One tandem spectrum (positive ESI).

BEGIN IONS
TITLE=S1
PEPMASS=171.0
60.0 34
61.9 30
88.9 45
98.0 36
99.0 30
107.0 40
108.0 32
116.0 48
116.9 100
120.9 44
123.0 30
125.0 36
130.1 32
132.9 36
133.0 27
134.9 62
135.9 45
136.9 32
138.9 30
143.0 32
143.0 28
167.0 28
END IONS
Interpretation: Reads as inorganic or metal-containing ion. Confidence 0.65. tR 1.3 min.

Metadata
The study covers: Acropora yongei, Pocillopora damicornis, Bryopsis, Halimeda
Instrument: maXis
Method: maXis instrument
Data set: coral-algae laboratory interaction experiments
